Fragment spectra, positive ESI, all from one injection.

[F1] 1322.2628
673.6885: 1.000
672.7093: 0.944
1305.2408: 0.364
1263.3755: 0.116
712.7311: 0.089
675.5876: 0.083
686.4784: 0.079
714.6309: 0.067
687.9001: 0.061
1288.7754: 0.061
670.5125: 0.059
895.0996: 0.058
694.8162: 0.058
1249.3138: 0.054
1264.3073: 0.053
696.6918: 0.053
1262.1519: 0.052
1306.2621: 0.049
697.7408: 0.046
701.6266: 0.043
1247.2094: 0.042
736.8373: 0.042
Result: Ion formula probably C84H166N2NaO6+. Another ion of the same compound would help confirm this. Some main peaks are unassigned, so the spectrum may be mixed. RT = 65.9 min

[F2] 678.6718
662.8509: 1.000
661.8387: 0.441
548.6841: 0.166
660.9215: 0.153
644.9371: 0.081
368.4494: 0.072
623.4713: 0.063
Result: Likely inorganic or metal-containing ion. Confidence 0.80. RT = 67.3 min

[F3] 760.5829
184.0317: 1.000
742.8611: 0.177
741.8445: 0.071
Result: Ion formula probably C42H83NO8P+. Confidence 0.60. RT = 66.4 min

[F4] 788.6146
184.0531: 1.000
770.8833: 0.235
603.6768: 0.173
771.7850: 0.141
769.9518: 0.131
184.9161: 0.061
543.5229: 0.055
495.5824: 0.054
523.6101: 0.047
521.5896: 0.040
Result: Ion formula probably C44H87NO8P+. RT = 67.5 min

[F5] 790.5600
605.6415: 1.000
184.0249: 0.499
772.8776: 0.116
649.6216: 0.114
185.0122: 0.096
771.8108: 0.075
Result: Composition C42H81NO10P+; not identified further. A better scan would help confirm this. Some main peaks are unassigned, so the spectrum may be mixed. RT = 66.6 min

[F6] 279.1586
149.0229: 1.000 C8H5O3+ (loss of C8H18O)
Result: C16H23O4+; most likely C16H22O4 as [M+H]+. No structure assigned. A better scan would help confirm this. Confidence 0.92. RT = 66.5 min.
Ranked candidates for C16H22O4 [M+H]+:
Dibutyl phthalate, CCCCOC(=O)c1ccccc1C(=O)OCCCC, p=0.30
Diisobutyl phthalate, CC(C)COC(=O)c1ccccc1C(=O)OCC(C)C, p=0.06
MEHP, CCCCC(CC)COC(=O)c1ccccc1C(=O)O, p=0.04
other, p=0.60

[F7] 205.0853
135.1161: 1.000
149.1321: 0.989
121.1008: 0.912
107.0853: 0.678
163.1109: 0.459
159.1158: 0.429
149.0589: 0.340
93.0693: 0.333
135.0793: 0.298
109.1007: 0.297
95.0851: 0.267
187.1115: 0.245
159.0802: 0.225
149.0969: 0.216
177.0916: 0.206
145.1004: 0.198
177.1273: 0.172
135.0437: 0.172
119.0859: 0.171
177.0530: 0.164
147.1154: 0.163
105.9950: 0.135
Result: Composition C12H13O3+; not identified further. RT = 67.7 min

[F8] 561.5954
561.5970: 1.000 precursor
123.1166: 0.432 C9H15+
109.1010: 0.381 C8H13+
95.0854: 0.249 C7H11+
137.1321: 0.238 C10H17+
97.1011: 0.217 C7H13+
111.1166: 0.203 C8H15+
151.1477: 0.203 C11H19+
165.1633: 0.150 C12H21+
125.1321: 0.116 C9H17+
141.1270: 0.082 C9H17O+
99.0803: 0.067 C6H11O+
113.0958: 0.052 C7H13O+
225.2205: 0.050 C15H29O+
179.1791: 0.049 C13H23+
267.2677: 0.049 C18H35O+
183.1738: 0.048 C12H23O+
295.2985: 0.047 C20H39O+
379.3925: 0.046 C26H51O+ (loss of C13H26)
193.1944: 0.045 C14H25+
337.3451: 0.045 C23H45O+
211.2051: 0.045 C14H27O+
Result: Ion formula probably C39H77O+. Confidence 0.57. RT = 67.6 min.
Ranked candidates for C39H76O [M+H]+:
nonatriacont-30-en-2-one, CCCCCCCCC=CCCCCCCCCCCCCCCCCCCCCCCCCCCCC(C)=O, p=0.35
other, p=0.65

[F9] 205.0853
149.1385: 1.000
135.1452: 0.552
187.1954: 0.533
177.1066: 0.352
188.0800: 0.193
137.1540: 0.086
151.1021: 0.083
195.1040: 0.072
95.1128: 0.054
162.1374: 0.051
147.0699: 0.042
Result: Ion formula probably C12H13O3+. A better scan would help confirm this. Some main peaks are unassigned, so the spectrum may be mixed. RT = 66.7 min

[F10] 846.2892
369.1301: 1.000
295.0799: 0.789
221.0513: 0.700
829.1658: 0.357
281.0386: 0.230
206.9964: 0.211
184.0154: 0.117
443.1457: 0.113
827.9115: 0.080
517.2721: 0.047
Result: Likely siloxane background ion. A better scan would help confirm this. Confidence 0.93. RT = 66.4 min

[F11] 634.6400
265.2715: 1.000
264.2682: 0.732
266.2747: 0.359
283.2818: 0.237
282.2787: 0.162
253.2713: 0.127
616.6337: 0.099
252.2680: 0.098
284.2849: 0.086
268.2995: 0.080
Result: Composition C42H82NO2+; not identified further. The selected precursor is its M+2 isotope peak. RT = 65.8 min

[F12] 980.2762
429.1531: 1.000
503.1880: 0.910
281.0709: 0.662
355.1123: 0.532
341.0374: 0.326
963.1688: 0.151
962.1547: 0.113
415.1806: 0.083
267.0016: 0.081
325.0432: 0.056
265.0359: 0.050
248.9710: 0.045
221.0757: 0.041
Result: Likely siloxane background ion. A better scan would help confirm this. Confidence 0.93. RT = 67.4 min

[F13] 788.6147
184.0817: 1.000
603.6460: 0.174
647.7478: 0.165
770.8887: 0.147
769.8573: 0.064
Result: Composition C44H87NO8P+; not identified further. RT = 66.5 min

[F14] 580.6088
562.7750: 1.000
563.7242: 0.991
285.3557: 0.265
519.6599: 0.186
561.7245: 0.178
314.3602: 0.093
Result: Likely inorganic or metal-containing ion. Confidence 0.80. RT = 67.6 min

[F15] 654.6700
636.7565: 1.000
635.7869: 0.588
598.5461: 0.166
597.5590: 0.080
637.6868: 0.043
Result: Likely inorganic or metal-containing ion. Confidence 0.65. RT = 66.6 min

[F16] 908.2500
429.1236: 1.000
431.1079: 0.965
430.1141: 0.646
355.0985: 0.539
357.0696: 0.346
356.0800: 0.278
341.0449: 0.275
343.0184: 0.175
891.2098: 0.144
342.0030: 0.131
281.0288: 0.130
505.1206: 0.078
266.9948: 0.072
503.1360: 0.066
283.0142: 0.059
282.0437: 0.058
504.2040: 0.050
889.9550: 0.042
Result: Likely siloxane background ion. A better scan would help confirm this. Confidence 0.93. RT = 66.3 min

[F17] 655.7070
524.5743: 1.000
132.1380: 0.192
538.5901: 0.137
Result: Likely inorganic or metal-containing ion. Confidence 0.80. RT = 67.6 min

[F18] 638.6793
283.2623: 1.000 C18H35O2+
311.2934: 0.929 C20H39O2+
620.6211: 0.540
97.1009: 0.450 C7H13+
310.3096: 0.422 C20H40NO+
338.3409: 0.414 C22H44NO+
95.0854: 0.408 C7H11+
109.1010: 0.364 C8H13+
300.3253: 0.302 C19H42NO+
356.3867: 0.299 C23H50NO+
123.1165: 0.297 C9H15+
246.1844: 0.254
282.3134: 0.229 C19H40N+
352.3897: 0.225
564.5652: 0.217
582.2395: 0.208
298.3104: 0.207 C19H40NO+
353.3936: 0.203
284.2950: 0.188 C18H38NO+
324.3242: 0.183 C21H42NO+
366.3726: 0.167
269.1720: 0.167
Result: Ion formula probably C42H88NO2+. A better scan would help confirm this. Confidence 0.70. RT = 66.9 min

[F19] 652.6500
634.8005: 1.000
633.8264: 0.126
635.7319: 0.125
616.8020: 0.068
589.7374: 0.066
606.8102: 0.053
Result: Ion formula probably C42H84NO3+. The selected precursor is its M+2 isotope peak. RT = 65.8 min

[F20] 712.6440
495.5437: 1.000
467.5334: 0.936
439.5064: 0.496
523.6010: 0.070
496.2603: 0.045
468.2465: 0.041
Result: Composition C43H86NO6+; not identified further. A better scan would help confirm this. RT = 67.4 min

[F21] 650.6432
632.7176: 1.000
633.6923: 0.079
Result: Ion formula probably C42H84NO3+. RT = 66.1 min

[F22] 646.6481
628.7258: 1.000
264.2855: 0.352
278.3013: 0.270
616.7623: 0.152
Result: Composition C43H84NO2+; not identified further. A better scan would help confirm this. Some main peaks are unassigned, so the spectrum may be mixed. RT = 66.5 min

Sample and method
Organism or sample type: Homo sapiens
MS platform: LTQ Orbitrap Velos
Run details: treatment: icMERS-CoV infection; method: lipidomics LC-MS/MS, HSST3 column, positive mode; time: 24 h; material: primary lung fibroblasts
Dataset: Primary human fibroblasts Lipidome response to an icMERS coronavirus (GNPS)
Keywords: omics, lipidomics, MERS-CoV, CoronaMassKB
